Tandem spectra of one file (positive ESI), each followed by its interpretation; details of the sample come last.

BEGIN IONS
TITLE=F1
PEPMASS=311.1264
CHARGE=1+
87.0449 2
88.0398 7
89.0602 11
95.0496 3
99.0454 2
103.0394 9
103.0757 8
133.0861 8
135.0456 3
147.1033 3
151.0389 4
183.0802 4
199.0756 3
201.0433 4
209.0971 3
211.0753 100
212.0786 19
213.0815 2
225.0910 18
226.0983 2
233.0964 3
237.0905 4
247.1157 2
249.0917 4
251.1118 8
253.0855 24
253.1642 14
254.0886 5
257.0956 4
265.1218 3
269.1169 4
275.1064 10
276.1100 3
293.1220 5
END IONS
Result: Ranked ion formulas (unconfirmed): C11H23N2O6S+ (score 0.64, explains 83%); C19H19O4+ (score 0.29, explains 69%). Top candidate: [M+H]+ of C11H22N2O6S. If C11H23N2O6S+: fragments: 275.1064 C11H19N2O4S+, 269.1169 C9H21N2O5S+, 257.0956 C11H17N2O3S+, 253.0855 C8H17N2O5S+, 249.0917 C9H17N2O4S+, 237.0905 C8H17N2O4S+, 225.0910 C7H17N2O4S+, 211.0753 C6H15N2O4S+, 201.0433 C5H13O6S+, 183.0802 C5H15N2O3S+, 151.0389 C8H7O3+, 133.0861 C6H13O3+, 103.0757 C5H11O2+, 103.0394 C4H7O3+, 89.0602 C4H9O2+, 88.0398 C3H6NO2+. It comes off at 2.0 min.

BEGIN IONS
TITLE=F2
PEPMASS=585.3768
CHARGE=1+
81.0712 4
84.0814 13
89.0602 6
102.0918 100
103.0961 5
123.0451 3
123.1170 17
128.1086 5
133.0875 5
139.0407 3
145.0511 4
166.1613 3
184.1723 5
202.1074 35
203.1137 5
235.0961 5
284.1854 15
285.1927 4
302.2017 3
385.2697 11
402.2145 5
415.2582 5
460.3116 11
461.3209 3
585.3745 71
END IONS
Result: Tentative composition C30H53N2O9+. (p = 0.69). It comes off at 2.0 min.
Ranked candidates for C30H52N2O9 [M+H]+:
CC1(C)CC(OC(=O)CCC(=O)OC2CC(C)(C)N(CCOC(=O)CCC(=O)O)C(C)(C)C2)CC(C)(C)N1CCO (in silico): 0.10
none of these: 0.90
Fragment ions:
84.0814 C5H10N+
89.0602 C4H9O2+
102.0918 C5H12NO+
123.1170 C9H15+
202.1074 C9H16NO4+
235.0961 C13H15O4+
284.1854 C15H26NO4+
385.2697 C20H37N2O5+
585.3745 C30H53N2O9+ precursor

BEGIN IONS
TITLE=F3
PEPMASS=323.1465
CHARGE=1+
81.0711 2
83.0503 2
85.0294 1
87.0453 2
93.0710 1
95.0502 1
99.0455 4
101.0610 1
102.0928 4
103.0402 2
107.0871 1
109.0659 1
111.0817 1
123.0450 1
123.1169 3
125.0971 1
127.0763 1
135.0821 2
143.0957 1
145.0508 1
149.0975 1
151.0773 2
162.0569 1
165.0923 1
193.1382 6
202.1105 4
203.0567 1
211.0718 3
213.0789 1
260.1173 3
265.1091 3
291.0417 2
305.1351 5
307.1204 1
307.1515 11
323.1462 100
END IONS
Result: Tentative composition C15H24NaO6+. It comes off at 2.0 min.

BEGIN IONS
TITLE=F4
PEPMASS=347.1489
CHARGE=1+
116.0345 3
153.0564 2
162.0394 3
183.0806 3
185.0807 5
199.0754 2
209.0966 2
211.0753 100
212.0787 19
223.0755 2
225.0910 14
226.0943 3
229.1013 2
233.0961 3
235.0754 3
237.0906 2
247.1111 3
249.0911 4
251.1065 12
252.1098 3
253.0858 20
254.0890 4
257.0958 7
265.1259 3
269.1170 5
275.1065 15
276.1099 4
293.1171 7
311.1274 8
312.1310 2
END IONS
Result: [M+H]+ of C19H22O6; a weak lead is Oc1ccc2cc1-c1cc(ccc1O)CC(O)C(O)CC(O)C(O)C2 or something close to it. (p = 0.51). It comes off at 2.0 min.
Ranked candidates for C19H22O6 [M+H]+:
Oc1ccc2cc1-c1cc(ccc1O)CC(O)C(O)CC(O)C(O)C2: 0.35
Oc1ccc2cc1-c1cc(ccc1O)CC(O)C(O)C(O)CC(O)C2: 0.11
none of these: 0.54
Fragment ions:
185.0807 C9H13O4+
211.0753 C14H11O2+
225.0910 C15H13O2+
251.1065 C17H15O2+ (C2H8O4 lost)
253.0858 C16H13O3+ (C3H10O3 lost)
257.0958 C19H13O+ (H10O5 lost)
269.1170 C17H17O3+ (C2H6O3 lost)
275.1065 C19H15O2+ (H8O4 lost)
293.1171 C19H17O3+ (3 H2O lost)
311.1274 C19H19O4+ (2 H2O lost)

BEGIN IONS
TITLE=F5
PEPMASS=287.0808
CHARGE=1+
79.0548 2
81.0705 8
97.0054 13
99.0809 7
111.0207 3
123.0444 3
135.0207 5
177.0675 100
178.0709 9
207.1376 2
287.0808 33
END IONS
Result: [M+H]+ of C9H20O6P2, probably CCC1(COP(C)(=O)OC)COP(C)(=O)OC1. Likely class: Organooxygen compounds. (p = 0.77). It comes off at 2.0 min.
Ranked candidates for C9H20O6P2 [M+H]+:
CCC1(COP(C)(=O)OC)COP(C)(=O)OC1: 0.77
none of these: 0.23
Fragment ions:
81.0705 C6H9+
97.0054 CH6O3P+
99.0809 C6H11O+
135.0207 C4H8O3P+
177.0675 C7H14O3P+
287.0808 C9H21O6P2+ precursor

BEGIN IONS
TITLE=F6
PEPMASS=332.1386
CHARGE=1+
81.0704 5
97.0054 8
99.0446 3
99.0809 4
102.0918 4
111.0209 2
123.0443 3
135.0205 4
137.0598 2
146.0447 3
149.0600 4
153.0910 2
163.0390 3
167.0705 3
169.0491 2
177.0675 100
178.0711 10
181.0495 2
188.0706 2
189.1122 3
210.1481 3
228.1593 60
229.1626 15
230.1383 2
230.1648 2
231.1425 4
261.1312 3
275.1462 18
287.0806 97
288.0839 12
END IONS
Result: Neutral losses: C2H7N to 287.0806. Fragments with one fitting formula: 81.0704 C6H9+. It comes off at 2.0 min.

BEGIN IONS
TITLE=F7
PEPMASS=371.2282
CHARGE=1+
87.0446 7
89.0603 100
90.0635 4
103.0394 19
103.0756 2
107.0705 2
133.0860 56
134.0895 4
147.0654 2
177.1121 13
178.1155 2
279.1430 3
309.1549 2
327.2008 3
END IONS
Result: [M+H]+ of C16H34O9, probably Octaethylene glycol, OCCOCCOCCOCCOCCOCCOCCOCCO. Likely class: Organooxygen compounds. (p = 0.90). It comes off at 2.0 min.
Ranked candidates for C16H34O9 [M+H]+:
Octaethylene glycol, OCCOCCOCCOCCOCCOCCOCCOCCO: 0.90
none of these: 0.10
Fragment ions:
87.0446 C4H7O2+
89.0603 C4H9O2+
103.0394 C4H7O3+
133.0860 C6H13O3+
177.1121 C8H17O4+

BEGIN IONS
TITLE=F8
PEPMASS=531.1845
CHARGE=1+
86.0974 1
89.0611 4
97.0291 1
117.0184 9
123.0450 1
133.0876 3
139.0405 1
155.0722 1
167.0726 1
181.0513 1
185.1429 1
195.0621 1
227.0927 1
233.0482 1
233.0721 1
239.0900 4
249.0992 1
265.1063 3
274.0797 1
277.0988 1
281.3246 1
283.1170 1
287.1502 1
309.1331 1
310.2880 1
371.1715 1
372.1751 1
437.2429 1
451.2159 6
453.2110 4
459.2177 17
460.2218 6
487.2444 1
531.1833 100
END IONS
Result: Composition C25H32NaO11+; not identified further. This ion alone may not settle the call. It comes off at 2.0 min.

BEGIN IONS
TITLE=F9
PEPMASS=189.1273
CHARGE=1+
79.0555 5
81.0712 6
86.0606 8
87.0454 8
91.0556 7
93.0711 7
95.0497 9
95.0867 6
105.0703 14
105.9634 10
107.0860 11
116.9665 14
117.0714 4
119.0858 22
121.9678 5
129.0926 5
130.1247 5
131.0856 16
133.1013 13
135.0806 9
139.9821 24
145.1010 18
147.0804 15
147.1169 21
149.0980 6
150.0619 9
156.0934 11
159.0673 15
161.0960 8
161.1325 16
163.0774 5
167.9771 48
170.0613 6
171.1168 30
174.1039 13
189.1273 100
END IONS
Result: Composition C13H17O+; not identified further. (p = 1.00). It comes off at 2.0 min.
Fragment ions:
95.0497 C6H7O+ (C7H10 lost)
105.0703 C8H9+ (C5H8O lost)
107.0860 C8H11+ (C5H6O lost)
119.0858 C9H11+ (C4H6O lost)
131.0856 C10H11+ (C3H6O lost)
133.1013 C10H13+ (C3H4O lost)
135.0806 C9H11O+ (C4H6 lost)
145.1010 C11H13+ (C2H4O lost)
147.0804 C10H11O+ (C3H6 lost)
147.1169 C11H15+ (C2H2O lost)
156.0934 C12H12+•
161.0960 C11H13O+ (C2H4 lost)
161.1325 C12H17+ (CO lost)
171.1168 C13H15+ (H2O lost)
174.1039 C12H14O+•
189.1273 C13H17O+ precursor

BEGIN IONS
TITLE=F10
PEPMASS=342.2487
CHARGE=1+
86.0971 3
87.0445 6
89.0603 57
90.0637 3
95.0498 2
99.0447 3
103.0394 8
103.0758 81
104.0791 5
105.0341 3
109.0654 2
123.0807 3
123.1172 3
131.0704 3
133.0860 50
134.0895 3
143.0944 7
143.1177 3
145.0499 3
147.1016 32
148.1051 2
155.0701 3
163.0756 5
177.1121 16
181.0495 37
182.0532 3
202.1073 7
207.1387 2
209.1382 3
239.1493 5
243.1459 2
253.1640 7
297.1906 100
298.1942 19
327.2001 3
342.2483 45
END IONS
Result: Ion C15H36NO7+, likely [M+NH4]+ of C15H32O7; structure open. (p = 0.75). It comes off at 2.0 min.
Fragment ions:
87.0445 C4H7O2+
89.0603 C4H9O2+
103.0394 C4H7O3+
103.0758 C5H11O2+
133.0860 C6H13O3+
147.1016 C7H15O3+
163.0756 C10H11O2+
177.1121 C8H17O4+
239.1493 C10H23O6+
253.1640 C11H25O6+ (C4H11NO lost)
297.1906 C13H29O7+ (C2H7N lost)
342.2483 C15H36NO7+ precursor

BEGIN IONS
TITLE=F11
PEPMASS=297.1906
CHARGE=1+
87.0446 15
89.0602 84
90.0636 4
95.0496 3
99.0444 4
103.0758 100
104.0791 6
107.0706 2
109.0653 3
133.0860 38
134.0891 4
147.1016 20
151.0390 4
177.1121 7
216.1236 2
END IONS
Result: [M+H]+ of C13H28O7, probably hexaethylene glycol monomethyl ether, COCCOCCOCCOCCOCCOCCO. Likely class: Organooxygen compounds. (p = 0.75). It comes off at 2.0 min.
Ranked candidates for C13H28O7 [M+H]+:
hexaethylene glycol monomethyl ether, COCCOCCOCCOCCOCCOCCO: 0.75
none of these: 0.25
Fragment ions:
87.0446 C4H7O2+
89.0602 C4H9O2+
99.0444 C5H7O2+
103.0758 C5H11O2+
133.0860 C6H13O3+
147.1016 C7H15O3+
177.1121 C8H17O4+

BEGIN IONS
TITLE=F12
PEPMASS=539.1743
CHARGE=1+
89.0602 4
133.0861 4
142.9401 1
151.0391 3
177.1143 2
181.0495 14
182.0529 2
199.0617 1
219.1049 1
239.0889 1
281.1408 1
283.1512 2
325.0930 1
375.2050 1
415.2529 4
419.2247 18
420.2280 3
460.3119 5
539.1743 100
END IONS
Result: Fragments with one fitting formula: 133.0861 C6H13O3+, 89.0602 C4H9O2+. Possible markers: 133.0861 (polyethylene glycol unit), 89.0602 (polyethylene glycol unit). It comes off at 2.0 min.

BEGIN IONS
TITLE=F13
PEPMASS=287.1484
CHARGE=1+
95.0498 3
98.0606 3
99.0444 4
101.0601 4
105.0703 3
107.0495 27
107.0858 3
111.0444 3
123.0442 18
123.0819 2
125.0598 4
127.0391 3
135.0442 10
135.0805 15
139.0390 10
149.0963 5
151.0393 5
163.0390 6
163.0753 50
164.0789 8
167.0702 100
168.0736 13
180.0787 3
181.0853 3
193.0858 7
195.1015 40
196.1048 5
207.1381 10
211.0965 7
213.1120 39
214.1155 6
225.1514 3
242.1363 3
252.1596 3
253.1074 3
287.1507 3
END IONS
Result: Ion C14H23O6+, likely [M+H]+ of C14H22O6; structure open. (p = 0.88). It comes off at 2.1 min.
Ranked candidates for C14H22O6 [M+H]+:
COc1cc(CCCO)cc(OC)c1OC(CO)CO: 0.14
none of these: 0.86
Fragment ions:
99.0444 C5H7O2+
101.0601 C5H9O2+
107.0495 C7H7O+
123.0442 C7H7O2+
135.0442 C8H7O2+
135.0805 C9H11O+
139.0390 C7H7O3+
149.0963 C10H13O+
151.0393 C8H7O3+
167.0702 C9H11O3+
193.0858 C11H13O3+ (C3H10O3 lost)
195.1015 C11H15O3+ (C3H8O3 lost)
207.1381 C13H19O2+ (CH4O4 lost)
211.0965 C11H15O4+ (C3H8O2 lost)
213.1120 C11H17O4+ (C3H6O2 lost)
287.1507 C14H23O6+ precursor

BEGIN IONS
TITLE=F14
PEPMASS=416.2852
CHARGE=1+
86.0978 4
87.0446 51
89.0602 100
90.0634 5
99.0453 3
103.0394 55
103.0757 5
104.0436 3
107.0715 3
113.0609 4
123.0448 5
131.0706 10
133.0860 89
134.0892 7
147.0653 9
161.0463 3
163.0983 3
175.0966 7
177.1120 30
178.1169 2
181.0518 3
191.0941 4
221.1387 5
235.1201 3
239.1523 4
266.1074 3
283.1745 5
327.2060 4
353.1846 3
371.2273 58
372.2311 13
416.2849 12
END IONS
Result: Ion C18H42NO9+, likely [M+NH4]+ of C18H38O9; structure open. Likely class: Organooxygen compounds. (p = 0.76). It comes off at 2.1 min.
Fragment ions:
87.0446 C4H7O2+
89.0602 C4H9O2+
103.0394 C4H7O3+
103.0757 C5H11O2+
123.0448 C7H7O2+
131.0706 C6H11O3+
133.0860 C6H13O3+
147.0653 C6H11O4+
175.0966 C8H15O4+
177.1120 C8H17O4+
221.1387 C10H21O5+
283.1745 C12H27O7+
371.2273 C16H35O9+ (C2H7N lost)
416.2849 C18H42NO9+ precursor

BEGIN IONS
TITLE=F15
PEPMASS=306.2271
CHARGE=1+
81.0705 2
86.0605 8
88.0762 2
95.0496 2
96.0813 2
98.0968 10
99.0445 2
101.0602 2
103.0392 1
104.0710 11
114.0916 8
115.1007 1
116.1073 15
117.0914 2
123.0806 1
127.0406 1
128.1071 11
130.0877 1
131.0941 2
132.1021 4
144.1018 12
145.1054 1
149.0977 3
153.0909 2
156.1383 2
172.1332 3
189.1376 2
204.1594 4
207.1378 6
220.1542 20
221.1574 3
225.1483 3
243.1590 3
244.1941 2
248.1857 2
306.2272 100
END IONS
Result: Tentative composition C15H32NO5+. A better scan would help confirm this. (p = 0.89). It comes off at 2.1 min.
Fragment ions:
81.0705 C6H9+
95.0496 C6H7O+
99.0445 C5H7O2+
101.0602 C5H9O2+
103.0392 C4H7O3+
117.0914 C6H13O2+
123.0806 C8H11O+
153.0909 C9H13O2+
156.1383 C9H18NO+
172.1332 C9H18NO2+
204.1594 C10H22NO3+
207.1378 C13H19O2+ (C2H13NO3 lost)
220.1542 C10H22NO4+ (C5H10O lost)
225.1483 C13H21O3+ (C2H11NO2 lost)
243.1590 C13H23O4+ (C2H9NO lost)
248.1857 C12H26NO4+ (C3H6O lost)
306.2272 C15H32NO5+ precursor

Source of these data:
Source given for the study: environmental samples
Acquired on: Q Exactive
Preparation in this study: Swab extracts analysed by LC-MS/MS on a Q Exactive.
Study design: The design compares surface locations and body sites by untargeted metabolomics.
Material: car surface swab
Area: Driver
Study: MS Human habitat Group 3
